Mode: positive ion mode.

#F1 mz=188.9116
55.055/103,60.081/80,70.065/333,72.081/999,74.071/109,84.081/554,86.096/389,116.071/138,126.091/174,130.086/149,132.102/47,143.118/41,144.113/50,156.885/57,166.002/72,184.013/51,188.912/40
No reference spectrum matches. Formula: undetermined. Retention 32 s.

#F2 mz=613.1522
97.028/606 (C5H5O2+),136.062/999 (C5H6N5+),152.057/321 (C5H6N5O+),348.070/178,462.102/149
Likely formula C20H25N10O11P ([M+H]+, ion C20H26N10O11P+). Likely class: Purine nucleotides. Estimated probability 0.98. Retention 48 s.
Structure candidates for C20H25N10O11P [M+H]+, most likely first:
Nc1nc2c(ncn2C2OC(CO)C(OP(=O)(O)OCC3OC(n4cnc5c(N)ncnc54)C(O)C3O)C2O)c(=O)[nH]1, p=0.14
Nc1nc2c(ncn2C2OC(CO)C(O)C2OP(=O)(O)OCC2OC(n3cnc4c(N)ncnc43)C(O)C2O)c(=O)[nH]1, p=0.10
Nc1nc2c(ncn2C2OC(COP(=O)(O)OC3C(CO)OC(n4cnc5c(N)ncnc54)C3O)C(O)C2O)c(=O)[nH]1, p=0.08
none of these, p=0.68

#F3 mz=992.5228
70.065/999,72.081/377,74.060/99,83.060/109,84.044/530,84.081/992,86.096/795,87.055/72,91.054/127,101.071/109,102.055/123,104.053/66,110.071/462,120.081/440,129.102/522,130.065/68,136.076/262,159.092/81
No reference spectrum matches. Formula: undetermined. Low-mass fragments fit 159.092 C10H11N2+, 136.076 C8H10NO+, 130.065 C9H8N+, 129.102 C6H13N2O+, 120.081 C8H10N+, 110.071 C5H8N3+, 102.055 C4H8NO2+, 101.071 C4H9N2O+, 91.054 C7H7+, 87.055 C3H7N2O+, 86.096 C5H12N+, 84.081 C5H10N+, 84.044 C4H6NO+, 83.060 C4H7N2+, 74.060 C3H8NO+, 72.081 C4H10N+, 70.065 C4H8N+. Commonly read as 136.076 (tyrosine immonium), 120.081 (phenylalanine immonium), 110.071 (histidine immonium), though other structures fit. Retention 159 s.

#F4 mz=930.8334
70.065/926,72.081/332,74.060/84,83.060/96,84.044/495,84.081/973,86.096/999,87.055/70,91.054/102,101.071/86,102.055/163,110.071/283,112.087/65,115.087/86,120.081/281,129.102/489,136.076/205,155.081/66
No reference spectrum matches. Formula: undetermined. Low-mass fragments fit 155.081 C7H11N2O2+, 136.076 C8H10NO+, 129.102 C6H13N2O+, 120.081 C8H10N+, 115.087 C5H11N2O+, 112.087 C5H10N3+, 110.071 C5H8N3+, 102.055 C4H8NO2+, 101.071 C4H9N2O+, 91.054 C7H7+, 87.055 C3H7N2O+, 86.096 C5H12N+, 84.081 C5H10N+, 84.044 C4H6NO+, 83.060 C4H7N2+, 74.060 C3H8NO+, 72.081 C4H10N+, 70.065 C4H8N+. Commonly read as 136.076 (tyrosine immonium), 120.081 (phenylalanine immonium), 110.071 (histidine immonium), though other structures fit. Retention 355 s.

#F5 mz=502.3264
60.081/50 (C3H10N+),67.054/50 (C5H7+),71.073/41,81.070/43 (C6H9+),86.096/271 (C5H12N+),91.054/45 (C7H7+),104.107/999 (C5H14NO+),146.982/40 (C2H5NaO4P+),361.273/136 (C23H37O3+),443.253/539 (C21H41NaO6P+ (C3H9N lost)),459.248/64,502.329/325 (precursor)
Likely formula C24H50NO6P ([M+Na]+, ion C24H50NNaO6P+). Likely class: Glycerophospholipids. Estimated probability 0.96. Retention 179 s.

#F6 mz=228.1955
55.054/500 (C4H7+),57.070/158 (C4H9+),67.054/543 (C5H7+),69.070/286 (C5H9+),72.081/377 (C4H10N+),81.070/668 (C6H9+),83.086/401 (C6H11+),84.044/279 (C4H6NO+),84.081/143 (C5H10N+),86.097/311 (C5H12N+),95.085/999 (C7H11+),109.101/531 (C8H13+),112.051/362,175.148/338 (C13H19+ (2 H2O + NH3 lost)),183.113/420,193.159/133 (C13H21O+ (H2O + NH3 lost)),211.108/155,228.196/327 (precursor)
Likely formula C13H25NO2 ([M+H]+, ion C13H26NO2+). Estimated probability 0.73. Retention 228 s.
Structure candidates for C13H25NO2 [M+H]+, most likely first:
13-aminotridec-8-enoic acid, NCCCCC=CCCCCCCC(=O)O, p=0.27
3-aminotridec-4-enoic acid, CCCCCCCCC=CC(N)CC(=O)O, p=0.03
none of these, p=0.70

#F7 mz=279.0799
67.054/65 (C5H7+),70.065/77 (C4H8N+),86.006/429 (C3H4NS+),86.096/109,95.086/74 (C7H11+),100.022/100 (C4H6NS+),120.081/667 (C8H10N+),132.011/730 (C4H6NO2S+ (piece *C1NC(C(=O)O)CS1)),134.060/166 (C8H8NO+ (piece *c1c[nH]c2ccc(O)cc12)),146.027/86 (C5H8NO2S+ (piece *CC1NC(C(=O)O)CS1)),146.060/96 (C9H8NO+ (piece *Cc1c[nH]c2ccc(O)cc12)),148.076/999 (C9H10NO+ (piece *Cc1c[nH]c2ccc(O)cc12)),149.023/234 (C8H5O3+),166.086/253 (C9H12NO2+),174.079/91,190.032/314 (C10H8NOS+ (C3H7NO2 lost)),192.048/87 (C10H10NOS+ (C3H5NO2 lost)),279.082/77 (precursor)
[M+H]+ of C13H14N2O3S, probably O=C(O)C1CSC(Cc2c[nH]c3ccc(O)cc23)N1. Likely class: Carboxylic acids and derivatives. Estimated probability 0.70. Retention 140 s.
Structure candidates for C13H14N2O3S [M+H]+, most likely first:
O=C(O)C1CSC(Cc2c[nH]c3ccc(O)cc23)N1, p=0.70
none of these, p=0.30

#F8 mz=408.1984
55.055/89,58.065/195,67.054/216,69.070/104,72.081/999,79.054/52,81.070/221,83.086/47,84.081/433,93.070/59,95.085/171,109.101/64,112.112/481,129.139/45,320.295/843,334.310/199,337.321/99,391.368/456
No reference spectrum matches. Formula: undetermined. Low-mass fragments fit 112.112 C7H14N+, 109.101 C8H13+, 95.085 C7H11+, 93.070 C7H9+, 84.081 C5H10N+, 81.070 C6H9+, 79.054 C6H7+, 72.081 C4H10N+, 69.070 C5H9+, 67.054 C5H7+, 58.065 C3H8N+, 55.055 C4H7+. Commonly read as 84.081 (lysine or pipecolate immonium), though other structures fit. Retention 159 s.

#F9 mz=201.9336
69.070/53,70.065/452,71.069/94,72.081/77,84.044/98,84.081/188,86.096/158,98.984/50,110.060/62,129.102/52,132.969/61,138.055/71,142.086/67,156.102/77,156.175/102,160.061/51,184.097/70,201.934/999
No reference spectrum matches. Formula: undetermined. Retention 29 s.

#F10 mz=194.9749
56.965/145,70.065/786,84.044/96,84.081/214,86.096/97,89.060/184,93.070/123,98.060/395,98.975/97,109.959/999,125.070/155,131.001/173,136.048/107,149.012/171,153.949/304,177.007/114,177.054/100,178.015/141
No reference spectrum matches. Formula: undetermined. Retention 56 s.

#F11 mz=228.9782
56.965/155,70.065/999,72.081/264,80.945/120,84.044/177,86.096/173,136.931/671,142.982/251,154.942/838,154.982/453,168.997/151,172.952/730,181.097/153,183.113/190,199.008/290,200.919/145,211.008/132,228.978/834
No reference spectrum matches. Formula: undetermined. Retention 111 s.

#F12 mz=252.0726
121.051/62 (C5H5N4+ (piece *c1ncnc2[nH]cnc12)),135.066/60 (C6H7N4+),136.062/409 (C5H6N5+ protonated adenine),148.062/126 (C6H6N5+),160.062/39 (C7H6N5+ (C2H4O4 lost)),162.077/739 (C7H8N5+ (C2H2O4 lost)),188.057/164 (C8H6N5O+ (CH2O2 + H2O lost)),192.052/280 (C7H6N5O2+ (piece *C(Nc1ncnc2[nH]cnc12)C(=O)O)),200.919/30,206.067/85 (C8H8N5O2+ (CH2O2 lost)),228.914/30,234.062/109 (C9H8N5O3+ (H2O lost)),252.073/999 (precursor)
[M+H]+ of C9H9N5O4, probably 2-(9H-purin-6-ylamino)butanedioic acid, O=C(O)CC(Nc1ncnc2[nH]cnc12)C(=O)O. Likely class: Carboxylic acids and derivatives. Estimated probability 0.71. Retention 81 s.
Structure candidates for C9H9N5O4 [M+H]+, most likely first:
2-(9H-purin-6-ylamino)butanedioic acid, O=C(O)CC(Nc1ncnc2[nH]cnc12)C(=O)O, p=0.71
none of these, p=0.29

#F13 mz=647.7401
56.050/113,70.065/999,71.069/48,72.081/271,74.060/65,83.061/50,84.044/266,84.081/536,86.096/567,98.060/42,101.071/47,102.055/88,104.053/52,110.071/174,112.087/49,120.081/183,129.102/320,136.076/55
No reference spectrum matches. Formula: undetermined. Low-mass fragments fit 136.076 C8H10NO+, 129.102 C6H13N2O+, 120.081 C8H10N+, 110.071 C5H8N3+, 102.055 C4H8NO2+, 86.096 C5H12N+, 84.081 C5H10N+, 84.044 C4H6NO+, 83.061 C4H7N2+, 74.060 C3H8NO+, 72.081 C4H10N+, 70.065 C4H8N+, 56.050 C3H6N+. Commonly read as 120.081 (phenylalanine immonium), 110.071 (histidine immonium), 86.096 (leucine or isoleucine immonium), though other structures fit. Retention 148 s.

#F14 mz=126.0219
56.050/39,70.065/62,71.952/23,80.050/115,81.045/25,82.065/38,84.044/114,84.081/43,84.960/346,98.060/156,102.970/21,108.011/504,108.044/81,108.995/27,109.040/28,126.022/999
Taurine, NCCS(=O)(=O)O; C2H7NO3S, [M+H]+. No standard was run. Retention 31 s.

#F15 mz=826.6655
60.081/58 (C3H10N+),86.096/314 (C5H12N+),125.000/217,184.073/999
Best ion formula, uncertain: C46H94NNaO7P+. This ion alone may not settle the call. Estimated probability 0.85. Retention 218 s.

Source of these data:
Sample origin: Mus musculus
Instrument: Q Exactive
This injection: time: 12 days post infection; material: small intestine tissue; health: Chagas disease; method: C8 reverse phase, positive mode, Q Exactive ddMS2; distance from anus: 15 cm; setting: ileum; treatment: Trypanosoma cruzi infection
Dataset: Mice GIMap Small-Intestine Positive
